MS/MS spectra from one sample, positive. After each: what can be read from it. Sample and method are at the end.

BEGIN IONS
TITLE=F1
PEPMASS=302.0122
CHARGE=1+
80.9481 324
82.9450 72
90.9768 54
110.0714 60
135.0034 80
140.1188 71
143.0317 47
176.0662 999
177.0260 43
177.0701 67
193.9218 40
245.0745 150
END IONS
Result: Formula: undetermined. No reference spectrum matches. RT = 24 s

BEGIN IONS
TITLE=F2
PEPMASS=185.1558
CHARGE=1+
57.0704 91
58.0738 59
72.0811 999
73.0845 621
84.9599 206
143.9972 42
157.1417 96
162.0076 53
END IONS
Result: Small ions: 57.0704 C4H9+. Formula: undetermined. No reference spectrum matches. RT = 194 s

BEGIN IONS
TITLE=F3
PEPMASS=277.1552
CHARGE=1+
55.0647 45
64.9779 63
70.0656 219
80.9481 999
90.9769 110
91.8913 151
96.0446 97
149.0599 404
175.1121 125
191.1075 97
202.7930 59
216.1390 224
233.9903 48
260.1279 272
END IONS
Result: Neutral losses: NH3 to 260.1279. Small ions: 96.0446 C5H6NO+, 70.0656 C4H8N+. Formula: undetermined. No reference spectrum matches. RT = 208 s

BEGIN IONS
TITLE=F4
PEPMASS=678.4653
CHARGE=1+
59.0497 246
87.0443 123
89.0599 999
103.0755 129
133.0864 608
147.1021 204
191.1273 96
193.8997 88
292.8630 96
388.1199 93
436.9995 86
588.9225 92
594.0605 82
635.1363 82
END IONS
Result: Small ions: 147.1021 C7H15O3+, 133.0864 C6H13O3+, 103.0755 C5H11O2+, 89.0599 C4H9O2+, 87.0443 C4H7O2+, 59.0497 C3H7O+. Formula: undetermined. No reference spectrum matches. RT = 208 s

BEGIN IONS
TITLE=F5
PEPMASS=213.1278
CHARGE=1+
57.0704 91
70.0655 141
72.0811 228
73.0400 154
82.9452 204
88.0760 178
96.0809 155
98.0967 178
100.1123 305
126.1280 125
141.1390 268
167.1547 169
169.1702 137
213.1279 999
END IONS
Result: Small ions: 141.1390 C8H17N2+. Formula: undetermined. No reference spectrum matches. RT = 270 s

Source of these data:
Source: Homo sapiens
Instrument: Q Exactive
This injection: material: serum
Data set: U19 T1000 Serum Untargeted Metabolomics
Keywords: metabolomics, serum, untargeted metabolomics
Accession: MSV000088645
